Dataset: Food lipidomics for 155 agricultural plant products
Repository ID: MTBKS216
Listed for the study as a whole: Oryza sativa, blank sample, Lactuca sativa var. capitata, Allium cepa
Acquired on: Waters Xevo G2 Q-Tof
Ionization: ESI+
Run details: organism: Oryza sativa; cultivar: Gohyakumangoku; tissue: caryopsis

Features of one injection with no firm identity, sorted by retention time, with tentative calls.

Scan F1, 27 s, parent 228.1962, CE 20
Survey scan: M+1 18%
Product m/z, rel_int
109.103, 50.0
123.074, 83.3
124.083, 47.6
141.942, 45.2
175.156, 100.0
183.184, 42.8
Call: Best ion formula, uncertain: C13H26NO2+. Some main peaks are unassigned, so the spectrum may be mixed.

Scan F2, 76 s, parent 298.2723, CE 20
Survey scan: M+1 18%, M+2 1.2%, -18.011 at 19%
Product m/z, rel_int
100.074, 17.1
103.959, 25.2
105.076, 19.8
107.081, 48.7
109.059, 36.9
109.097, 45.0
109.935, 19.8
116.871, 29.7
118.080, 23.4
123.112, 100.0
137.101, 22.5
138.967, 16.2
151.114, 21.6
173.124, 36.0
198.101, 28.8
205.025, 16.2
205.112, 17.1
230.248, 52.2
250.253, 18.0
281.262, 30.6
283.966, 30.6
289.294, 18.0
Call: Ion formula C18H36NO2+; adduct and structure open. A better scan would help confirm this. Some main peaks are unassigned, so the spectrum may be mixed.

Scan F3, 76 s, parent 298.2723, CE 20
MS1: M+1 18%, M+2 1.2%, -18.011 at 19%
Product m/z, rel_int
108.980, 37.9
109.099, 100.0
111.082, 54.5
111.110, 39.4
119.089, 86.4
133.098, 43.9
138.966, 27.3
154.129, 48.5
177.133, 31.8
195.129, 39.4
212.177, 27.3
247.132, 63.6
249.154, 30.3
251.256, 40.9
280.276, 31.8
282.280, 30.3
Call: Ion formula C18H36NO2+; adduct and structure open. A better scan would help confirm this. Some main peaks are unassigned, so the spectrum may be mixed.

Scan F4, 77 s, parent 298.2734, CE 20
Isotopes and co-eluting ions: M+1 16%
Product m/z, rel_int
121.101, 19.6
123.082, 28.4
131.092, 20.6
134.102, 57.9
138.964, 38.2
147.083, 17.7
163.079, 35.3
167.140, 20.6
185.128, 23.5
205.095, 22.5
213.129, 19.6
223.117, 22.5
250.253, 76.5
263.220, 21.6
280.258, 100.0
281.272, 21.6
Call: Best ion formula, uncertain: C18H36NO2+. Some main peaks are unassigned, so the spectrum may be mixed.

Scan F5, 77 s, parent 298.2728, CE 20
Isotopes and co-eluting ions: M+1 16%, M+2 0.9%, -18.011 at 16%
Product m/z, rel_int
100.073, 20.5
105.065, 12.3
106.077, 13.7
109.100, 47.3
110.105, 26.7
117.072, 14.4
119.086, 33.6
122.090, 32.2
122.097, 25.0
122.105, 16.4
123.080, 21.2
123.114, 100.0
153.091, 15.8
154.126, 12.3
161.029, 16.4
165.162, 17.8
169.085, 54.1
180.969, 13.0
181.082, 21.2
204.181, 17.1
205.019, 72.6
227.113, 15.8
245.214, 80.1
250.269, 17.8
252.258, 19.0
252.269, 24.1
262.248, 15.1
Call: Ion formula C18H36NO2+; adduct and structure open. A better scan would help confirm this. Some main peaks are unassigned, so the spectrum may be mixed.

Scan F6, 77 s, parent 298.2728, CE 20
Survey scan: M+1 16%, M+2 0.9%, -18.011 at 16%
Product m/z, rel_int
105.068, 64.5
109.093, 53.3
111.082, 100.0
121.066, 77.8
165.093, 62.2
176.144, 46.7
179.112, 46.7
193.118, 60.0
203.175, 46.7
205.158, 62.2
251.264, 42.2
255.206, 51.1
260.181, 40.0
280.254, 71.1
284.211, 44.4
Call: Best ion formula, uncertain: C18H36NO2+. Some main peaks are unassigned, so the spectrum may be mixed.

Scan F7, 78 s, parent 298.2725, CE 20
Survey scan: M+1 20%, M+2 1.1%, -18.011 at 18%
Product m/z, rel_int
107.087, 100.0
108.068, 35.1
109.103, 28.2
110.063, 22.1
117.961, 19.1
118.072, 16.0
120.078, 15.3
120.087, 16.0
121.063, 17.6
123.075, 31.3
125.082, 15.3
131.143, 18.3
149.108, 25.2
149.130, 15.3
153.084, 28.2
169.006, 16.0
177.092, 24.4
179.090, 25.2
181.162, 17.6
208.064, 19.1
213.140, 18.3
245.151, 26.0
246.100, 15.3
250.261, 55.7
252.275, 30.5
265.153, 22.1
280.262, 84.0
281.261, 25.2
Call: Best ion formula, uncertain: C18H36NO2+. Some main peaks are unassigned, so the spectrum may be mixed.

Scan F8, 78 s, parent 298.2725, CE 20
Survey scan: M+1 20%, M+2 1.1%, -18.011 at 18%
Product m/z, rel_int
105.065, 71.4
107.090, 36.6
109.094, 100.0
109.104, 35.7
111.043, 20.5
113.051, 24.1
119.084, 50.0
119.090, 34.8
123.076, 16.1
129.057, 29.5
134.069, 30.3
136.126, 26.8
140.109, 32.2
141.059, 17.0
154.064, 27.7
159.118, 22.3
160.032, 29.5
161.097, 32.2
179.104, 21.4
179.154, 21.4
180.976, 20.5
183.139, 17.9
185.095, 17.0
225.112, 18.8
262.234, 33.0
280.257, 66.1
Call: Ion formula C18H36NO2+; adduct and structure open. A better scan would help confirm this. Some main peaks are unassigned, so the spectrum may be mixed.

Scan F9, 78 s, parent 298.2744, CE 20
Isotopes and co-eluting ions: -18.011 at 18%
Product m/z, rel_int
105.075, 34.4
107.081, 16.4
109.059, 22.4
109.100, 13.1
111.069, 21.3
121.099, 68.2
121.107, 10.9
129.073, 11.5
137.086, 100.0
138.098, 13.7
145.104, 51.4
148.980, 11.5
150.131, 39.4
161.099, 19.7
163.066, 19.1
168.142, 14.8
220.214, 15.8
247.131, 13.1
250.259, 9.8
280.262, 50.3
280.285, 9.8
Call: Best ion formula, uncertain: C18H36NO2+. Some main peaks are unassigned, so the spectrum may be mixed.

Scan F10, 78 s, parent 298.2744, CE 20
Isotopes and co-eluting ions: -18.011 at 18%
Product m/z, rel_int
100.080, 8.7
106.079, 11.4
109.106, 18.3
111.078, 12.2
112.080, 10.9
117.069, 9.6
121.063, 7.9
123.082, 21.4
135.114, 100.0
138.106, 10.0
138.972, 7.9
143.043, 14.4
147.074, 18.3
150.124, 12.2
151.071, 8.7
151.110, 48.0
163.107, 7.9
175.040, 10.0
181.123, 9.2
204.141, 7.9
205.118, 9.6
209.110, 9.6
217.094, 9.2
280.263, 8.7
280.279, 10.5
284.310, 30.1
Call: Best ion formula, uncertain: C18H36NO2+. Some main peaks are unassigned, so the spectrum may be mixed.

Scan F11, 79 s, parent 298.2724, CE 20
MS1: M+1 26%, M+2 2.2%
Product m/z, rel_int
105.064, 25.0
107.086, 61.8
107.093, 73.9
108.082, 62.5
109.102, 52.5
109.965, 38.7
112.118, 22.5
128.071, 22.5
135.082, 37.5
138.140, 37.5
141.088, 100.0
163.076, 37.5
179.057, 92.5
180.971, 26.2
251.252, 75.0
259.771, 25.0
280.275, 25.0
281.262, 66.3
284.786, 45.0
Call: Ion formula C18H36NO2+; adduct and structure open. A better scan would help confirm this. Some main peaks are unassigned, so the spectrum may be mixed.

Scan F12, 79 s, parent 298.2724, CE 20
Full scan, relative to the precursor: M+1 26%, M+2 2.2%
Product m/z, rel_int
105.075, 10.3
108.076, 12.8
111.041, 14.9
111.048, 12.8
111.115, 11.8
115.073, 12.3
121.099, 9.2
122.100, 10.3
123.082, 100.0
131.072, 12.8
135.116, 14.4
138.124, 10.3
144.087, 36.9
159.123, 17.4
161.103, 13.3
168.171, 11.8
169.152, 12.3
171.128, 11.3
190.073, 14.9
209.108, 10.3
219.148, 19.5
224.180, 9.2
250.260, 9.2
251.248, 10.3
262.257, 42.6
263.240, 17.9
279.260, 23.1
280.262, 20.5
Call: Best ion formula, uncertain: C18H36NO2+. Some main peaks are unassigned, so the spectrum may be mixed.

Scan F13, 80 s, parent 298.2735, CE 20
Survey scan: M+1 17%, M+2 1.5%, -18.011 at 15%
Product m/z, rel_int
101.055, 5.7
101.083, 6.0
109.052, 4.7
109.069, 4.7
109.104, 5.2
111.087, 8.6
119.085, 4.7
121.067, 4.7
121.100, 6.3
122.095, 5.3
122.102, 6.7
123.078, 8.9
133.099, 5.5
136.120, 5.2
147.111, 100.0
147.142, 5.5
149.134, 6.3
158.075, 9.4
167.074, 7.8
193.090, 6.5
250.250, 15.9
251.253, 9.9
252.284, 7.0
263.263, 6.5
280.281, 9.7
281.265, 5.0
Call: Best ion formula, uncertain: C18H36NO2+. Some main peaks are unassigned, so the spectrum may be mixed.

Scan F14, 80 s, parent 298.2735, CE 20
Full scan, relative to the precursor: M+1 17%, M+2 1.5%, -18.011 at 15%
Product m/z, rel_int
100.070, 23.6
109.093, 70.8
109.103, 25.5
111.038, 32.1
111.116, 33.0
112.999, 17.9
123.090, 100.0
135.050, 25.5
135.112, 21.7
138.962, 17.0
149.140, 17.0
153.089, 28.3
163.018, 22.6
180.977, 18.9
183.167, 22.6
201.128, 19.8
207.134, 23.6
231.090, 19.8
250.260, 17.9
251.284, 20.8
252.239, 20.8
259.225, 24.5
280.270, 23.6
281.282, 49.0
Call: Best ion formula, uncertain: C18H36NO2+. Some main peaks are unassigned, so the spectrum may be mixed.

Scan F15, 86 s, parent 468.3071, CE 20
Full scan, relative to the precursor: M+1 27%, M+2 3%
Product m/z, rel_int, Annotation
104.107, 62.0, C5H14NO+
109.908, 5.7, 
113.048, 3.7, 
124.977, 24.5, 
124.998, 16.3, 
125.005, 11.0, 
166.066, 3.5, 
183.825, 60.9, 
183.858, 3.1, 
184.076, 100.0, C12H10NO+
185.075, 13.7, 
450.299, 4.3, C22H45NO6P+ loss of H2O
451.271, 3.4, 
Call: Ion formula C22H47NO7P+; adduct and structure open. Class: Glycerophospholipids. A better scan would help confirm this. Confidence 0.97.

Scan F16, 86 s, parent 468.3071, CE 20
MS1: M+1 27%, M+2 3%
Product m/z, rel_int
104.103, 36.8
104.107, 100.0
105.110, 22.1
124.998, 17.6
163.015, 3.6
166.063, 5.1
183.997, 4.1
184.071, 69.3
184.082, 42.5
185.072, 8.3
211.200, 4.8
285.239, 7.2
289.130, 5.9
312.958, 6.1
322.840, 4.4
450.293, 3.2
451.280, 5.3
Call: Ion formula C22H47NO7P+; adduct and structure open. A better scan would help confirm this.

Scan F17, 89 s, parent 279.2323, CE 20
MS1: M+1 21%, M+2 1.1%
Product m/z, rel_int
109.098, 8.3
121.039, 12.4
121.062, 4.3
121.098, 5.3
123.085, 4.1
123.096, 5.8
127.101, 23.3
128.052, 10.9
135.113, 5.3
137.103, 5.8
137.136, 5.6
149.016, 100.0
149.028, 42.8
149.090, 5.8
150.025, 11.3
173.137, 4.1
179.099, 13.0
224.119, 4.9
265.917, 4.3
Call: Best ion formula, uncertain: C18H31O2+. A better scan would help confirm this. Some main peaks are unassigned, so the spectrum may be mixed.

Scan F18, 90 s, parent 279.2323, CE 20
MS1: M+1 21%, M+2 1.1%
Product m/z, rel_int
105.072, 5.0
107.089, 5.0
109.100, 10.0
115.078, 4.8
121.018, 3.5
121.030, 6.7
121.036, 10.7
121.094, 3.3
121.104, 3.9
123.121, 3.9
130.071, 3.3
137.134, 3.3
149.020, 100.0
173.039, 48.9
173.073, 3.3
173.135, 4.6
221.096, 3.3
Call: Best ion formula, uncertain: C18H31O2+. A better scan would help confirm this. Some main peaks are unassigned, so the spectrum may be mixed.

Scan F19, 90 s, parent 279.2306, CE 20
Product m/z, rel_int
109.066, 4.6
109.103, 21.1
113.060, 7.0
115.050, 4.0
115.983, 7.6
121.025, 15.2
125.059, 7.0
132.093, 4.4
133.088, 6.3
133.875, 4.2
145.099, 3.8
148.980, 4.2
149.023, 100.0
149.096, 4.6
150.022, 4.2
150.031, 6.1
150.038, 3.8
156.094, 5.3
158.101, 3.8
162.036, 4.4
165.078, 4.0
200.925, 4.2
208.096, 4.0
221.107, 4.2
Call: Best ion formula, uncertain: C18H31O2+. A better scan would help confirm this. Some main peaks are unassigned, so the spectrum may be mixed.
